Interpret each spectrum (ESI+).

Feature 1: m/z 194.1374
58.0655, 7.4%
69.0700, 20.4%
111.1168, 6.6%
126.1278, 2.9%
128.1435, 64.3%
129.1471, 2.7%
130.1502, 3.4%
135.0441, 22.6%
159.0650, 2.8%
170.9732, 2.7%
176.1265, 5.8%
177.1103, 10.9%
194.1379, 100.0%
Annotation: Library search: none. No confident formula. Mass differences fit NH3 to 177.1103. By mass alone: 128.1435 C8H18N+, 58.0655 C3H8N+. Elutes at 2.8 min.

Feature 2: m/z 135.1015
59.0494, 9.9% (C3H7O+ (C3H8O2 lost))
73.0649, 100.0% (C4H9O+ (*CCOCC))
76.9279, 5.5%
79.0543, 5.4%
89.0597, 19.3% (C4H9O2+ (C2H6O lost))
93.0699, 4.3%
107.0855, 11.5%
Annotation: [M+H]+ of C6H14O3, probably 2-(2-Ethoxyethoxy)ethanol, CCOCCOCCO. Likely class: Organooxygen compounds. Elutes at 3.0 min.
Chance of each structure for C6H14O3 [M+H]+: 2-(2-Ethoxyethoxy)ethanol, CCOCCOCCO (0.79) | something else (0.21)

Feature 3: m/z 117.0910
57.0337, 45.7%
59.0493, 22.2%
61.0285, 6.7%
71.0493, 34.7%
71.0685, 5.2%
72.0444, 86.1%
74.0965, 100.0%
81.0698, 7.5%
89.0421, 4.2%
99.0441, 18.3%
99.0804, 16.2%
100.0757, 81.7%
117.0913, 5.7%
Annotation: Ion formula C6H13O2+; adduct and structure open. Possibly formed in the source. Some main peaks are unassigned, so the spectrum may be mixed. Elutes at 3.2 min.

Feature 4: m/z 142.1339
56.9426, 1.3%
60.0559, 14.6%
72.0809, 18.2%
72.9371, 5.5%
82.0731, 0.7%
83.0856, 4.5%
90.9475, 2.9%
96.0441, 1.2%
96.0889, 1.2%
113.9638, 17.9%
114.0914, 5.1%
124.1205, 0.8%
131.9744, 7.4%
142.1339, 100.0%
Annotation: C7H16N3+; most likely C7H15N3 as [M+H]+. No structure assigned. Elutes at 3.4 min.

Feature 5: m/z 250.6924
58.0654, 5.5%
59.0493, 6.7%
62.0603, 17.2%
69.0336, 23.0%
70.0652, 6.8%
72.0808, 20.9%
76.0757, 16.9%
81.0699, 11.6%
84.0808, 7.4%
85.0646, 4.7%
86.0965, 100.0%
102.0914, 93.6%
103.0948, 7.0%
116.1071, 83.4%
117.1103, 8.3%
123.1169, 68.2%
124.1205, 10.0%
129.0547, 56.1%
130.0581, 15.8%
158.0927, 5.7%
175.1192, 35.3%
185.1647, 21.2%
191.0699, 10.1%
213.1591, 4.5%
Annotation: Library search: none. No confident formula. Elutes at 3.5 min.

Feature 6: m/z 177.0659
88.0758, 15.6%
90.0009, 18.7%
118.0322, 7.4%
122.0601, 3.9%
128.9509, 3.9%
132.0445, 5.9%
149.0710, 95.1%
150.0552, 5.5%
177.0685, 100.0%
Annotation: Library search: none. Candidate ion formulas, none certain: C9H9N2O2+ (score 0.82, explains 52%). Under C9H9N2O2+: assigned ions: 150.0552 C8H8NO2+, 149.0710 C8H9N2O+, 132.0445 C8H6NO+, 122.0601 C7H8NO+. Mass differences fit CO to 149.0710. Elutes at 3.5 min.

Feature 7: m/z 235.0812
71.0492, 53.1% (C4H7O+ (C5H8O6 lost))
85.0648, 8.1% (C5H9O+ (C4H6O6 lost))
86.0964, 7.3%
89.0233, 20.8% (C3H5O3+ (C6H10O4 lost))
95.0492, 10.5% (C6H7O+ (C3H8O6 lost))
101.0597, 6.7% (C5H9O2+ (C4H6O5 lost))
113.0598, 100.0% (C6H9O2+ (C3H6O5 lost))
113.9636, 12.5%
131.0704, 73.3% (C6H11O3+ (C3H4O4 lost))
131.9745, 6.2%
225.0988, 5.8%
Annotation: C9H15O7+; most likely C9H14O7 as [M+H]+. No structure assigned. Elutes at 3.6 min.

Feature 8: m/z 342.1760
73.0648, 16.2% (C4H9O+)
85.0284, 6.2% (C4H5O2+)
117.0911, 100.0% (C6H13O2+)
163.0966, 5.5% (C7H15O4+ (C6H13NO5 lost))
175.0388, 10.1% (C10H7O3+ (C3H21NO6 lost))
176.0426, 18.2%
207.0652, 8.9%
208.0686, 24.6%
Annotation: C13H28NO9+; most likely C13H24O9 as [M+NH4]+. No structure assigned. Likely class: Fatty Acyls. Elutes at 3.7 min.

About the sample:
Organism: Arabidopsis thaliana
MS platform: Q Exactive
Genotype: wild type (Columbia)
Study: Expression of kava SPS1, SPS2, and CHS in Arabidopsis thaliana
Tags: kava, Piper methysticum
